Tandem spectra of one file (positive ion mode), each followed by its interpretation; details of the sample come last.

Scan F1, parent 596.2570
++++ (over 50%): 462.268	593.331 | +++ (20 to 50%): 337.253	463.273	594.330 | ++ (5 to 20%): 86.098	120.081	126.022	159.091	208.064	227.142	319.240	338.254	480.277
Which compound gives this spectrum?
The ion is C26H46NO10S2+. RT 4.7 min.

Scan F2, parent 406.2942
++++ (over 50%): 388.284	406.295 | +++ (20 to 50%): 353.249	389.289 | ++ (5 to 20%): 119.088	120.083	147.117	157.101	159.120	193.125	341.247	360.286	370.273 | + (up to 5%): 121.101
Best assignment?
Ion formula probably C24H40NO4+. A better scan would help confirm this. RT 4.5 min.

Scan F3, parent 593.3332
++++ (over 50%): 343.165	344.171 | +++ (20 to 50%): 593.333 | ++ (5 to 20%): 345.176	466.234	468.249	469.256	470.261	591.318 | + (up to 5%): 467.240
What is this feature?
Likely formula C33H44N4O6 ([M+H]+, ion C33H45N4O6+). Class: Tetrapyrroles and derivatives. RT 4.5 min.
Structure candidates for C33H44N4O6 [M+H]+, most likely first: CCC1=C(C)C(=O)NC1CC1=NC(=Cc2[nH]c(CC3NC(=O)C(CC)C3C)c(C)c2CCC(=O)O)C(CCC(=O)O)=C1C (in silico) (0.12); CCC=C(C)C(Cc1[nH]c(C=C2N=C(CC3NC(=O)C(C)=C3CC)C(C)=C2CCC(=O)O)c(CCC(=O)O)c1C)NC=O (0.04); not listed (0.84)
Assigned peaks: m/z 343.165 C19H23N2O4+; m/z 466.234 C26H32N3O5+ (C7H13NO lost); m/z 468.249 C26H34N3O5+ (C7H11NO lost); m/z 593.333 precursor

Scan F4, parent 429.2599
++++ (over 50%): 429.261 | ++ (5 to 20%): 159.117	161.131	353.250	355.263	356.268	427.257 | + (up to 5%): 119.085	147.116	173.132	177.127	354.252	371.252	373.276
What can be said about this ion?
Likely formula C24H38O5 ([M+Na]+, ion C24H38NaO5+). A better scan would help confirm this. RT 5.2 min.
Assigned peaks: m/z 119.085 C9H11+; m/z 147.116 C11H15+; m/z 159.117 C12H15+; m/z 173.132 C13H17+; m/z 177.127 C12H17O+; m/z 355.263 C24H35O2+ (H3NaO3 lost); m/z 356.268 C22H37NaO2+•

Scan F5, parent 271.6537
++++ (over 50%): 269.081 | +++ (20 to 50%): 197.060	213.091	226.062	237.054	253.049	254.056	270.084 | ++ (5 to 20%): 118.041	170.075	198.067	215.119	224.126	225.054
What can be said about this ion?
Unknown. RT 5.1 min.

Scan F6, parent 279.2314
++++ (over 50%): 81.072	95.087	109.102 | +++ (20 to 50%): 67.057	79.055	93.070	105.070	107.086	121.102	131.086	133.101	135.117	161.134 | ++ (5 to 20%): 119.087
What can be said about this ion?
The ion is C18H31O2+. Class: Fatty Acyls. A better scan would help confirm this. RT 5.9 min.
Assigned peaks: m/z 93.070 C7H9+ (C11H22O2 lost); m/z 95.087 C7H11+ (C11H20O2 lost); m/z 105.070 C8H9+ (C10H22O2 lost); m/z 107.086 C8H11+ (C10H20O2 lost); m/z 109.102 C8H13+ (C10H18O2 lost); m/z 121.102 C9H13+ (C9H18O2 lost); m/z 131.086 C10H11+ (C8H20O2 lost); m/z 133.101 C10H13+ (C8H18O2 lost); m/z 135.117 C10H15+ (C8H16O2 lost)

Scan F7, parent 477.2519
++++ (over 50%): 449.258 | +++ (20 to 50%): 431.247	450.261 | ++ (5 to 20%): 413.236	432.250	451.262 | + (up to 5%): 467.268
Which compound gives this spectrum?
Losses from the precursor: CO to 449.258, CH2O2 to 431.247. RT 5.7 min.

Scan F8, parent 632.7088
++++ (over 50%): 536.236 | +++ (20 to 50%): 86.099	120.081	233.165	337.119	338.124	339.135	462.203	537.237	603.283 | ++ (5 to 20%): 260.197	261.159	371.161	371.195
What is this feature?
No annotation. RT 4.6 min.

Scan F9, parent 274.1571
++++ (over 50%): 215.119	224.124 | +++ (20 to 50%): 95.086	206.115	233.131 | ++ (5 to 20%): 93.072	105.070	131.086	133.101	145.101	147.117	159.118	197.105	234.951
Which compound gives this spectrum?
Small ions: 147.117 C11H15+, 131.086 C10H11+, 105.070 C8H9+, 95.086 C7H11+. RT 5.3 min.

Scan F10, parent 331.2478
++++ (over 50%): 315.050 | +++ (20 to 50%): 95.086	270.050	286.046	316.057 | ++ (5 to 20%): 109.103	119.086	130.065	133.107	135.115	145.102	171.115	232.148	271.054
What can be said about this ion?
Ion formula probably C18H35O5+. Much of the strong signal is not assigned to this ion. RT 4.8 min.

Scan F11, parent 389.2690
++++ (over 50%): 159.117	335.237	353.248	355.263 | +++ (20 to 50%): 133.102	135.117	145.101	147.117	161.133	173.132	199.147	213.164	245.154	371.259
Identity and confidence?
The ion is C24H37O4+. Class: Steroids and steroid derivatives. RT 5.2 min.
Assigned peaks: m/z 133.102 C10H13+; m/z 135.117 C10H15+; m/z 145.101 C11H13+; m/z 147.117 C11H15+; m/z 159.117 C12H15+; m/z 161.133 C12H17+; m/z 173.132 C13H17+; m/z 213.164 C16H21+ (C8H16O4 lost); m/z 245.154 C16H21O2+ (C8H16O2 lost); m/z 335.237 C24H31O+ (3 H2O lost); m/z 353.248 C24H33O2+ (2 H2O lost); m/z 371.259 C24H35O3+ (H2O lost)

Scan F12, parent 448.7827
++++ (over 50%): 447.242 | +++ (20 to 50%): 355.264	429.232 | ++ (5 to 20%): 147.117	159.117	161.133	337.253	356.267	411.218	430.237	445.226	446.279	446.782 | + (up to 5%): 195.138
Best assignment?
Small ions: 161.133 C12H17+, 159.117 C12H15+. RT 5.3 min.

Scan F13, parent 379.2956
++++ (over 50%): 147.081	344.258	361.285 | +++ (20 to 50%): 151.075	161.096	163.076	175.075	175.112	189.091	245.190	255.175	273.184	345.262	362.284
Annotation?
Likely formula C22H38N2O3 ([M+H]+, ion C22H39N2O3+). RT 5.2 min.
Assigned peaks: m/z 147.081 C10H11O+; m/z 151.075 C9H11O2+; m/z 161.096 C11H13O+; m/z 163.076 C10H11O2+; m/z 175.075 C11H11O2+; m/z 175.112 C12H15O+; m/z 189.091 C12H13O2+ (C10H26N2O lost); m/z 245.190 C17H25O+ (C5H14N2O2 lost); m/z 344.258 C22H34NO2+ (H2O + NH3 lost); m/z 361.285 C22H37N2O2+ (H2O lost)

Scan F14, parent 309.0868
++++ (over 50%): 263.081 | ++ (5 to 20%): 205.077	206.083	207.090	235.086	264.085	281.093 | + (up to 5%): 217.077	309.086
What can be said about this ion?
Likely Flazin, O=C(O)c1cc2c([nH]c3ccccc32)c(-c2ccc(CO)o2)n1 (C17H12N2O4, [M+H]+). Class: Harmala alkaloids. RT 4.4 min.
Structure candidates for C17H12N2O4 [M+H]+, most likely first: Flazin, O=C(O)c1cc2c([nH]c3ccccc32)c(-c2ccc(CO)o2)n1 (0.81); not listed (0.19)
Assigned peaks: m/z 205.077 C14H9N2+ (C3H4O4 lost); m/z 206.083 C14H10N2+•; m/z 217.077 C15H9N2+ (C2H4O4 lost); m/z 235.086 C15H11N2O+ (C2H2O3 lost); m/z 263.081 C16H11N2O2+ (CH2O2 lost); m/z 281.093 C16H13N2O3+ (CO lost); m/z 309.086 precursor

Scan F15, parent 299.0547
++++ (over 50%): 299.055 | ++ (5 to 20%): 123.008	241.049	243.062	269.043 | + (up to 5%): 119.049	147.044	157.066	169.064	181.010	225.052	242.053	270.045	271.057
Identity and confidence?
The ion is C16H11O6+. A better scan would help confirm this. RT 5.3 min.

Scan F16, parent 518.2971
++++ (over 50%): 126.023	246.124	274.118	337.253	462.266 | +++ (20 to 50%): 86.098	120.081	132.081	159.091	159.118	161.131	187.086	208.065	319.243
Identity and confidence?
Small ions: 132.081 C9H10N+. RT 4.3 min.

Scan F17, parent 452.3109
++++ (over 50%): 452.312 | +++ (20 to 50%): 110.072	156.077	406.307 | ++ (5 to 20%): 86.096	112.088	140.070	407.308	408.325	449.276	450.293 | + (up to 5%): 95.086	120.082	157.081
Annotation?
Likely formula C24H41N3O5 ([M+H]+, ion C24H42N3O5+). Class: Carboxylic acids and derivatives. RT 4.6 min.
Structure candidates for C24H41N3O5 [M+H]+, most likely first: O=C(O)CCCCCCCCCCCCCCCCC(=O)NC(Cc1cnc[nH]1)C(=O)O (in silico) (0.12); O=C(CCCCCCCC1OC1CCCCCCCCO)NC(Cc1cnc[nH]1)C(=O)O (in silico) (0.04); not listed (0.84)
Assigned peaks: m/z 86.096 C5H12N+; m/z 95.086 C7H11+; m/z 110.072 C5H8N3+; m/z 140.070 C7H10NO2+; m/z 156.077 C6H10N3O2+; m/z 406.307 C23H40N3O3+ (CH2O2 lost); m/z 452.312 precursor

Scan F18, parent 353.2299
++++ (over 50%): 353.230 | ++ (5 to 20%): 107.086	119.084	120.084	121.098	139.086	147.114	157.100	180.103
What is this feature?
Ion formula probably C18H34NaO5+. RT 4.8 min.
Assigned peaks: m/z 107.086 C8H11+; m/z 353.230 precursor

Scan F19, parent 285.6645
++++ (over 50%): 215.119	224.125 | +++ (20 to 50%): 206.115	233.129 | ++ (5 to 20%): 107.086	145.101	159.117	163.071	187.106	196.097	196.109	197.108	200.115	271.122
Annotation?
No confident match or formula. RT 5.2 min.

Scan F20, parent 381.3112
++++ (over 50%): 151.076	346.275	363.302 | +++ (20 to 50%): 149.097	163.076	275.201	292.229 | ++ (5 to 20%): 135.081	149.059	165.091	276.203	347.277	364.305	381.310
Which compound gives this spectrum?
Ion formula probably C22H41N2O3+. RT 5.5 min.
Assigned peaks: m/z 135.081 C9H11O+; m/z 149.059 C9H9O2+; m/z 149.097 C10H13O+; m/z 151.076 C9H11O2+; m/z 163.076 C10H11O2+; m/z 165.091 C10H13O2+; m/z 292.229 C18H30NO2+ (C4H11NO lost); m/z 346.275 C22H36NO2+ (H2O + NH3 lost); m/z 363.302 C22H39N2O2+ (H2O lost); m/z 381.310 precursor

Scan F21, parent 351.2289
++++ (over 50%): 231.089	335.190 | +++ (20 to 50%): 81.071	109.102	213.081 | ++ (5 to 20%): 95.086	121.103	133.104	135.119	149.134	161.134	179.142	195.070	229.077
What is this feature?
Small ions: 109.102 C8H13+. RT 5.8 min.

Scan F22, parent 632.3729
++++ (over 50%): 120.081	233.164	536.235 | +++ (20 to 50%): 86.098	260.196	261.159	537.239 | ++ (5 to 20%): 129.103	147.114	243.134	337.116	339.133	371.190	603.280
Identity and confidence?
No confident match or formula. RT 4.6 min.

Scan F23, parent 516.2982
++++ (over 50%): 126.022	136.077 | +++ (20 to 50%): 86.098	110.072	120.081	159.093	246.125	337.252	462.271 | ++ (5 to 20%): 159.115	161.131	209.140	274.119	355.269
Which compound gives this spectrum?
[M+H]+ of C26H45NO7S; probably taurohyocholic acid, CC(CCC(=O)NCCS(=O)(=O)O)C1CCC2C3C(O)C(O)C4CC(O)CCC4(C)C3CCC12C or a near isomer. Class: Steroids and steroid derivatives. RT 4.4 min.
Structure candidates for C26H45NO7S [M+H]+, most likely first: taurohyocholic acid, CC(CCC(=O)NCCS(=O)(=O)O)C1CCC2C3C(O)C(O)C4CC(O)CCC4(C)C3CCC12C (0.17); CC(CCC(=O)NCCS(=O)(=O)O)C1CCC2C3(O)CCC4CC(O)CCC4(C)C3CC(O)C12C (0.07); not listed (0.76)
Assigned peaks: m/z 126.022 C2H8NO3S+; m/z 136.077 C8H10NO+; m/z 246.125 C15H18O3+•; m/z 337.252 C24H33O+ (C2H13NO6S lost)

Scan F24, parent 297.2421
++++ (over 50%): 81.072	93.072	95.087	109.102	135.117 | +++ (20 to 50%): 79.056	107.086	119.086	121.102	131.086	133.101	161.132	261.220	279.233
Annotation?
The ion is C18H33O3+. RT 5.9 min.
Assigned peaks: m/z 107.086 C8H11+ (C10H22O3 lost); m/z 109.102 C8H13+ (C10H20O3 lost); m/z 119.086 C9H11+ (C9H22O3 lost); m/z 121.102 C9H13+ (C9H20O3 lost); m/z 131.086 C10H11+ (C8H22O3 lost); m/z 133.101 C10H13+ (C8H20O3 lost); m/z 135.117 C10H15+ (C8H18O3 lost); m/z 161.132 C12H17+ (C6H16O3 lost); m/z 279.233 C18H31O2+ (H2O lost)

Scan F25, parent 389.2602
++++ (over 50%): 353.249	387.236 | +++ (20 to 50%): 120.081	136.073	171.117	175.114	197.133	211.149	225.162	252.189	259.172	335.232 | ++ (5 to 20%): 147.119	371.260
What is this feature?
No confident match or formula. RT 4.6 min.

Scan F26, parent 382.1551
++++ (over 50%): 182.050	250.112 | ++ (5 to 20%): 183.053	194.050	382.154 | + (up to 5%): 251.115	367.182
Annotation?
Likely CSc1nc(NCC=C(C)C)c2ncn(C3OC(CO)C(O)C3O)c2n1 (C16H23N5O4S, [M+H]+). Class: Purine nucleosides. RT 4.9 min.
Structure candidates for C16H23N5O4S [M+H]+, most likely first: CSc1nc(NCC=C(C)C)c2ncn(C3OC(CO)C(O)C3O)c2n1 (0.77); not listed (0.23)
Assigned peaks: m/z 182.050 C6H8N5S+; m/z 194.050 C7H8N5S+ (C9H16O4 lost); m/z 382.154 precursor

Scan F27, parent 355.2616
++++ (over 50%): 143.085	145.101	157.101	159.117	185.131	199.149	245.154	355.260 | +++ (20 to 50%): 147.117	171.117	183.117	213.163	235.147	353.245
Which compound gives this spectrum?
Small ions: 159.117 C12H15+, 157.101 C12H13+, 147.117 C11H15+, 145.101 C11H13+, 143.085 C11H11+. RT 5.2 min.

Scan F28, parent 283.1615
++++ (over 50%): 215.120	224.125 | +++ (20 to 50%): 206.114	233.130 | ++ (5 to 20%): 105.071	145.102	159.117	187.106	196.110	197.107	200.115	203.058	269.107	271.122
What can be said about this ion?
Unknown. RT 5.2 min.

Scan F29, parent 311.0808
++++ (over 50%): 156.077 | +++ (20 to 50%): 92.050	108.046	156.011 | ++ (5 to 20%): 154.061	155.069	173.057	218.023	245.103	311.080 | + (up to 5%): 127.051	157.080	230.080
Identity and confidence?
Likely Sulfadimethoxine, COc1cc(NS(=O)(=O)c2ccc(N)cc2)nc(OC)n1 (C12H14N4O4S, [M+H]+). Class: Benzene and substituted derivatives. RT 4.3 min.
Structure candidates for C12H14N4O4S [M+H]+, most likely first: Sulfadimethoxine, COc1cc(NS(=O)(=O)c2ccc(N)cc2)nc(OC)n1 (0.79); sulphamoprine, COc1cc(OC)nc(NS(=O)(=O)c2ccc(N)cc2)n1 (0.09); Sulfadoxine, COc1ncnc(NS(=O)(=O)c2ccc(N)cc2)c1OC (0.05); not listed (0.07)
Assigned peaks: m/z 92.050 C6H6N+ (*c1ccc(N)cc1); m/z 108.046 C6H6NO+; m/z 127.051 C5H7N2O2+ (C7H8N2O2S lost); m/z 154.061 C6H8N3O2+ (*Nc1cc(OC)nc(OC)n1); m/z 156.011 C6H6NO2S+ (*S(=O)(=O)c1ccc(N)cc1); m/z 156.077 C6H10N3O2+ (*Nc1cc(OC)nc(OC)n1); m/z 218.023 C6H8N3O4S+ (*S(=O)(=O)Nc1cc(OC)nc(OC)n1); m/z 245.103 C12H13N4O2+ (H2O2S lost); m/z 311.080 precursor

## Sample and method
Organism: Mus musculus
MS platform: maXis
Preparation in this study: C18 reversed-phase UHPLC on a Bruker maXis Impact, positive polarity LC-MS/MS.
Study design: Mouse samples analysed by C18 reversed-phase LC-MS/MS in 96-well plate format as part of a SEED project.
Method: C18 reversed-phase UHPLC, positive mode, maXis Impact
Data set: SEED - select analysis files
MassIVE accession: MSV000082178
